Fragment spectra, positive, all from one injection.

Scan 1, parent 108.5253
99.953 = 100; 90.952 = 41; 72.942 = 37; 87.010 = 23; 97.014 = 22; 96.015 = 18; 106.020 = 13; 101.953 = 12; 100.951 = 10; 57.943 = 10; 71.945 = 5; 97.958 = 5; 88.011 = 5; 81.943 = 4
Reads as inorganic or metal-containing ion. (p = 0.80). Retention 742 s.

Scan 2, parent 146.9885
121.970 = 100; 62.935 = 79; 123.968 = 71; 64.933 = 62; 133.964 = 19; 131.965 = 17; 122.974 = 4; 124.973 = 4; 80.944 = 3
Reads as inorganic or metal-containing ion. (p = 0.80). Retention 730 s.

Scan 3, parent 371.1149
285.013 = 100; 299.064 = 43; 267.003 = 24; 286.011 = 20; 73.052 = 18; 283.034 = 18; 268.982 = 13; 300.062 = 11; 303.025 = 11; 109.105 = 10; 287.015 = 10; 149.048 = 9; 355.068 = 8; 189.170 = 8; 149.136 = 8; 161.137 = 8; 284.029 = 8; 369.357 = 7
Reads as siloxane background ion. (p = 0.95). Retention 512 s.

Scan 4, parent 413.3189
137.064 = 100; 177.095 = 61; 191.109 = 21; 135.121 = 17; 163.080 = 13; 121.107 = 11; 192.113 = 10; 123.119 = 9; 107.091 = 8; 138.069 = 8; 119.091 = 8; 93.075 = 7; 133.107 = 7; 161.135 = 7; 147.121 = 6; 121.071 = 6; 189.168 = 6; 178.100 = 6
No confident match or formula. Retention 420 s.

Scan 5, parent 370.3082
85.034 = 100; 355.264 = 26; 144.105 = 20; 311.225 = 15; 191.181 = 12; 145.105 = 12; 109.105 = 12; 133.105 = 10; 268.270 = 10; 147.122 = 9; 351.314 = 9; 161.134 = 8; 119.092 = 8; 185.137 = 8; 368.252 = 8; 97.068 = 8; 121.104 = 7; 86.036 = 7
No confident match or formula. Retention 361 s.

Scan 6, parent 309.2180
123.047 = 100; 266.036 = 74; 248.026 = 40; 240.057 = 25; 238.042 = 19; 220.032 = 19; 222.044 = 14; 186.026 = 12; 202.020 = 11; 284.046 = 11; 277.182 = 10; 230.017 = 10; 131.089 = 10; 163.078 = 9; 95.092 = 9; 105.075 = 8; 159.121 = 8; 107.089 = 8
Likely calcium adduct ion: CaC11H33N4O3+. (p = 0.54). Retention 380 s.

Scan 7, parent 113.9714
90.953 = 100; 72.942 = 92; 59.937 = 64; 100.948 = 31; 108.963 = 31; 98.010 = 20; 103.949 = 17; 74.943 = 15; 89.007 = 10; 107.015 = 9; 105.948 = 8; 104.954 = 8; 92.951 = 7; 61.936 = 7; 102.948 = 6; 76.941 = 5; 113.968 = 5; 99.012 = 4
Reads as inorganic or metal-containing ion. (p = 0.80). Retention 740 s.

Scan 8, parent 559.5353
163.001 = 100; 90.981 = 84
Reads as inorganic or metal-containing ion. This scan alone may not settle the call. (p = 0.75). Retention 694 s.

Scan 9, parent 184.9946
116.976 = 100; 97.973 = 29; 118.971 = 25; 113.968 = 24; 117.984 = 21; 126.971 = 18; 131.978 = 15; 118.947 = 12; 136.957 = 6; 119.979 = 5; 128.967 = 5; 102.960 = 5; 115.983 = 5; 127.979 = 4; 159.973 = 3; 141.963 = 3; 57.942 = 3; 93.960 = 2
Reads as inorganic or metal-containing ion. (p = 0.80). Retention 740 s.

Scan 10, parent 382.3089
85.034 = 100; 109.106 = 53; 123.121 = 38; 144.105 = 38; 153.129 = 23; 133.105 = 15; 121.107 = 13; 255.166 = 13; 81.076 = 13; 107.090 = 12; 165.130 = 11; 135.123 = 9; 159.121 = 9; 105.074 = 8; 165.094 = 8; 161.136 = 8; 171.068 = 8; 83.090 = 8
No confident match or formula. Retention 345 s.

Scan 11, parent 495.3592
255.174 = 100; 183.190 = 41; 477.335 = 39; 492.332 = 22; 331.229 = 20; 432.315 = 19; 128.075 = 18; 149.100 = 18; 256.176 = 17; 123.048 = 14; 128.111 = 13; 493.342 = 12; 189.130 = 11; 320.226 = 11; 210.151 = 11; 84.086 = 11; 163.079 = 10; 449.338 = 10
No confident match or formula. Retention 331 s.

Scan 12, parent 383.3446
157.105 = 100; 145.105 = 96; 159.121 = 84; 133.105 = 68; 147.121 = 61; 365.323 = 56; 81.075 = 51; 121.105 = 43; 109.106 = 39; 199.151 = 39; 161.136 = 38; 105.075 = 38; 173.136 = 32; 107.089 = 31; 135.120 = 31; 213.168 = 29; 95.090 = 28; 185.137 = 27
Best ion formula, uncertain: C26H43N2+. This spectrum alone may not be enough to confirm it. Much of the strong signal is not assigned to this ion. Retention 406 s.

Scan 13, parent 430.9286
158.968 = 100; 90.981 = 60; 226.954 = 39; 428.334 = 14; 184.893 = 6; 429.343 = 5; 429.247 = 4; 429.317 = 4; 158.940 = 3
Reads as inorganic or metal-containing ion. (p = 0.80). Retention 732 s.

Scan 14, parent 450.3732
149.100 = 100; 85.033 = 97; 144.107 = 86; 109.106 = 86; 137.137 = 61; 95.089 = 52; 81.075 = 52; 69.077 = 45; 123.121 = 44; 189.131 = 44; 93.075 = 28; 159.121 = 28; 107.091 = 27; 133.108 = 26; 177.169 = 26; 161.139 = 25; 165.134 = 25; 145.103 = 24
No confident match or formula. Retention 404 s.

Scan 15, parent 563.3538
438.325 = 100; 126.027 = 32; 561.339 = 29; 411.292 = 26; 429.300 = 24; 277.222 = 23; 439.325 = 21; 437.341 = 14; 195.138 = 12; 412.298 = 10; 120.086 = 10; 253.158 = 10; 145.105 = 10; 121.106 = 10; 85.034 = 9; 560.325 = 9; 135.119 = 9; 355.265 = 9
Formula candidates: C31H51N2O5S+ 0.12. Retention 308 s.

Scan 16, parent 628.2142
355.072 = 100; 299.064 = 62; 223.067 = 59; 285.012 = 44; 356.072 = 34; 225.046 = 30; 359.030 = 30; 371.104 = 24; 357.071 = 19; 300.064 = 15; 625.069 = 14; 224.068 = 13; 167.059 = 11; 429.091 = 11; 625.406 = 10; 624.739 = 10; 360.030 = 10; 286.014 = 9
Reads as siloxane background ion. (p = 0.95). Retention 546 s.

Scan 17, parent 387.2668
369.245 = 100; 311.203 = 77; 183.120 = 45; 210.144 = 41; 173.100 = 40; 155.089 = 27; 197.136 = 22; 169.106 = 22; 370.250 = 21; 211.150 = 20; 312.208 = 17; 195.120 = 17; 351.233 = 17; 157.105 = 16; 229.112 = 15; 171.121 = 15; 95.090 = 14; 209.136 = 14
Unassigned. Retention 334 s.

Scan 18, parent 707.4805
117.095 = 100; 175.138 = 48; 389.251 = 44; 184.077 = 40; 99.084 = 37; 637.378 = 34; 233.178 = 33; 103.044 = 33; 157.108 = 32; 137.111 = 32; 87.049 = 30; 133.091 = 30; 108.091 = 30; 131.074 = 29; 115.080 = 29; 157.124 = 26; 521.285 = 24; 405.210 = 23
No confident match or formula. Retention 492 s.

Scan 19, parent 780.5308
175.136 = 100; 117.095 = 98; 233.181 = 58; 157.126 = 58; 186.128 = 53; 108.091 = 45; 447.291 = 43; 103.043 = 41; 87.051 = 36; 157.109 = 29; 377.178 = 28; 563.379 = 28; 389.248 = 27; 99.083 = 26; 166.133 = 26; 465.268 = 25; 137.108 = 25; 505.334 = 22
Unassigned. Retention 501 s.

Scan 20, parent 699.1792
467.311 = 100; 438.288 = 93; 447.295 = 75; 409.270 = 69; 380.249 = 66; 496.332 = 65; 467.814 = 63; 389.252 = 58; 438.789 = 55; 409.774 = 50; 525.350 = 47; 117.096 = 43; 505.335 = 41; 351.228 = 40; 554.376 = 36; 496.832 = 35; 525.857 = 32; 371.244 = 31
Unassigned. Retention 691 s.

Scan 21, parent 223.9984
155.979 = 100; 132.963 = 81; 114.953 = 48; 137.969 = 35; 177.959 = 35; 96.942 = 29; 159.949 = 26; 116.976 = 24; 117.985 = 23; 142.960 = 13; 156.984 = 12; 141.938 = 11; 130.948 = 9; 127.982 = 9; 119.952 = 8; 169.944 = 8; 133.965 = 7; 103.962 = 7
Reads as inorganic or metal-containing ion. (p = 0.80). Retention 735 s.

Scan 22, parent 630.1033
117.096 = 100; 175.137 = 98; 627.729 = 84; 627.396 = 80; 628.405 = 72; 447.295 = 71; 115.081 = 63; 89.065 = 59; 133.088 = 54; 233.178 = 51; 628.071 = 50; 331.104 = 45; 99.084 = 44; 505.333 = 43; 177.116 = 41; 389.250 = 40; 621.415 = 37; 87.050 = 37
Reads as siloxane background ion. This scan alone may not settle the call. (p = 0.93). Retention 541 s.

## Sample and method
Sample origin: Mus musculus
Mass spectrometer: impact
Health: healthy
Infection phase: post
Extract: 50% methanol
Latitude and longitude as deposited: 32.84 N, 117.26 W
Method: LC-MS C18 positive ESI, maXis Impact
Time: day 28 post-infection
Material: feces
Treatment: uninfected control
Keywords: Chagas, fecal, Trypanosoma cruzi
